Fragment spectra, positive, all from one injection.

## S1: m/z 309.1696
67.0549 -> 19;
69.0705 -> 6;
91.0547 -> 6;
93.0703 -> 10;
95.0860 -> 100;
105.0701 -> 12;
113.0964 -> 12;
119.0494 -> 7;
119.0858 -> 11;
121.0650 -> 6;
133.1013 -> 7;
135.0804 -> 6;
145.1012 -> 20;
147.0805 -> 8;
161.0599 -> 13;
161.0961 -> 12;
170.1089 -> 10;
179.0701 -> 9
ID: Likely formula C17H24O5 ([M+H]+, ion C17H25O5+). tR 9.2 min.
Assigned peaks: 67.0549 C5H7+; 69.0705 C5H9+; 91.0547 C7H7+; 93.0703 C7H9+; 95.0860 C7H11+; 105.0701 C8H9+; 113.0964 C7H13O+; 119.0494 C8H7O+; 119.0858 C9H11+; 121.0650 C8H9O+; 133.1013 C10H13+; 135.0804 C9H11O+; 145.1012 C11H13+; 147.0805 C10H11O+; 161.0599 C10H9O2+; 161.0961 C11H13O+; 170.1089 C13H14+•; 179.0701 C10H11O3+

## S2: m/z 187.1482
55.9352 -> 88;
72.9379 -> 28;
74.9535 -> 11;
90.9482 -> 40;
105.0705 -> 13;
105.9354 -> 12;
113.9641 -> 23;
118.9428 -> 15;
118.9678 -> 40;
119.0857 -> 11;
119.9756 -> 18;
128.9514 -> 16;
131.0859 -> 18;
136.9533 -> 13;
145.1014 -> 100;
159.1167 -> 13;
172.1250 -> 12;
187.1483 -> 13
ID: Ion formula probably C14H19+. A better scan would help confirm this. Some main peaks are unassigned, so the spectrum may be mixed. tR 9.2 min.

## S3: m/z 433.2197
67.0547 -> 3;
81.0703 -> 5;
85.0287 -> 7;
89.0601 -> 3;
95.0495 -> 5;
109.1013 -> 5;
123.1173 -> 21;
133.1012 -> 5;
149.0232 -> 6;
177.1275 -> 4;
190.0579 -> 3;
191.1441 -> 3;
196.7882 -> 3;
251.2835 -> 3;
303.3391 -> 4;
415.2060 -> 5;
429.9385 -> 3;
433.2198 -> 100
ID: Tentatively Forskolin, C=CC1(C)CC(=O)C2(O)C(C)(O1)C(OC(C)=O)C(O)C1C(C)(C)CCC(O)C12C or a related isomer (C22H34O7, [M+Na]+). Class: Prenol lipids. tR 9.3 min.
Assigned peaks: 67.0547 C5H7+; 81.0703 C6H9+; 85.0287 C4H5O2+; 89.0601 C4H9O2+; 95.0495 C6H7O+; 109.1013 C8H13+; 123.1173 C9H15+; 133.1012 C10H13+; 149.0232 C8H5O3+; 177.1275 C12H17O+; 191.1441 C13H19O+; 433.2198 precursor
Candidates for C22H34O7 [M+Na]+, with the chance of each: Forskolin, C=CC1(C)CC(=O)C2(O)C(C)(O1)C(OC(C)=O)C(O)C1C(C)(C)CCC(O)C12C 0.23; Isoforskolin, C=CC1(C)CC(=O)C2(O)C(C)(O1)C(O)C(OC(C)=O)C1C(C)(C)CCC(O)C12C 0.15; other 0.62

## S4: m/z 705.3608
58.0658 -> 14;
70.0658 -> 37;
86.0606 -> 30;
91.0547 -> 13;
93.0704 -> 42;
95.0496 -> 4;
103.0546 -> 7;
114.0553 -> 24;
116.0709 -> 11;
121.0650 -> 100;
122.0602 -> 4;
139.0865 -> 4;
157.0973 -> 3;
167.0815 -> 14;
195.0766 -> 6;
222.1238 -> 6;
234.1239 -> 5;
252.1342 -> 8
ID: Tentatively Antibiotic A-54556B, CC=CC=CC=CC(=O)NC(Cc1ccccc1)C(=O)NC1COC(=O)C2CCCN2C(=O)C(C)NC(=O)C(C)N(C)C(=O)C2CCCN2C1=O or a related isomer (C37H48N6O8, [M+H]+). tR 9.3 min.
Assigned peaks: 58.0658 C3H8N+; 70.0658 C4H8N+; 86.0606 C4H8NO+; 91.0547 C7H7+; 93.0704 C7H9+; 103.0546 C8H7+; 114.0553 C5H8NO2+; 116.0709 C5H10NO2+; 121.0650 C8H9O+; 167.0815 C8H11N2O2+; 195.0766 C9H11N2O3+; 222.1238 C11H16N3O2+; 234.1239 C12H16N3O2+; 252.1342 C12H18N3O3+
Candidates for C37H48N6O8 [M+H]+, with the chance of each: Antibiotic A-54556B, CC=CC=CC=CC(=O)NC(Cc1ccccc1)C(=O)NC1COC(=O)C2CCCN2C(=O)C(C)NC(=O)C(C)N(C)C(=O)C2CCCN2C1=O 0.54; other 0.46

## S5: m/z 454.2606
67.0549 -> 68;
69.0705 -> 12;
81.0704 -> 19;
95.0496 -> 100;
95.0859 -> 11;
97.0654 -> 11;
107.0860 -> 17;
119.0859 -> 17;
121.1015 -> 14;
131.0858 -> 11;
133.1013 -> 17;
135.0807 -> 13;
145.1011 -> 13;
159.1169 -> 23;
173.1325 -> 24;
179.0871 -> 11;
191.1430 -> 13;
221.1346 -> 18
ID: Small ions: 173.1325 C13H17+, 159.1169 C12H15+, 145.1011 C11H13+, 135.0807 C9H11O+, 133.1013 C10H13+, 131.0858 C10H11+, 121.1015 C9H13+, 119.0859 C9H11+, 107.0860 C8H11+, 97.0654 C6H9O+, 95.0859 C7H11+, 95.0496 C6H7O+, 81.0704 C6H9+, 69.0705 C5H9+, 67.0549 C5H7+. tR 9.3 min.

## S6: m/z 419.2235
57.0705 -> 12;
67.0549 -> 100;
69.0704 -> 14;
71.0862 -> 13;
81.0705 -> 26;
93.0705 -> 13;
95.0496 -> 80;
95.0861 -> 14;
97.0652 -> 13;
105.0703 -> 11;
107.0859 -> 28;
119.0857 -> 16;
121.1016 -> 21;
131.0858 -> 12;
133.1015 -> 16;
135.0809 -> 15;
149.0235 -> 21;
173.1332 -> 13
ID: Small ions: 173.1332 C13H17+, 135.0809 C9H11O+, 133.1015 C10H13+, 131.0858 C10H11+, 121.1016 C9H13+, 119.0857 C9H11+, 107.0859 C8H11+, 105.0703 C8H9+, 97.0652 C6H9O+, 95.0861 C7H11+, 95.0496 C6H7O+, 93.0705 C7H9+, 81.0705 C6H9+, 71.0862 C5H11+, 69.0704 C5H9+, 67.0549 C5H7+, 57.0705 C4H9+. tR 9.3 min.

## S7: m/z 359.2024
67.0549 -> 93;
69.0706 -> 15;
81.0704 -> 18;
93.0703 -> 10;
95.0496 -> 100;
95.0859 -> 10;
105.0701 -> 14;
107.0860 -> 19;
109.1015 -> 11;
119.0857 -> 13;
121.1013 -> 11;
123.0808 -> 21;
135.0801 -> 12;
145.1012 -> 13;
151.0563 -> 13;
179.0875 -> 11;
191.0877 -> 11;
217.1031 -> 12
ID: Small ions: 145.1012 C11H13+, 123.0808 C8H11O+, 121.1013 C9H13+, 119.0857 C9H11+, 109.1015 C8H13+, 107.0860 C8H11+, 105.0701 C8H9+, 95.0859 C7H11+, 95.0496 C6H7O+, 93.0703 C7H9+, 81.0704 C6H9+, 69.0706 C5H9+, 67.0549 C5H7+. tR 9.3 min.

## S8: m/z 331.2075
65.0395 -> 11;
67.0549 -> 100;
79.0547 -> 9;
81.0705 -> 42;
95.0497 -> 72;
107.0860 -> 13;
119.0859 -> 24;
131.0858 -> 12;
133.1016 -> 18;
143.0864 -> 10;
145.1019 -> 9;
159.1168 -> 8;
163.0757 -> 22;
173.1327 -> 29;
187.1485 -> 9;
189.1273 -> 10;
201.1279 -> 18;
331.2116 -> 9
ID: Small ions: 173.1327 C13H17+, 159.1168 C12H15+, 145.1019 C11H13+, 133.1016 C10H13+, 131.0858 C10H11+, 119.0859 C9H11+, 107.0860 C8H11+, 95.0497 C6H7O+, 81.0705 C6H9+, 79.0547 C6H7+, 67.0549 C5H7+. tR 9.3 min.

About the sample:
MS platform: Q Exactive HF
Preparation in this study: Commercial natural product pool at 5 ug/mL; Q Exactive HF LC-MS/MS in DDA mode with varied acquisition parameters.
Dose: 5 ug/mL
Material: commercial natural products pool
Method: DDA, NCE 50
Study: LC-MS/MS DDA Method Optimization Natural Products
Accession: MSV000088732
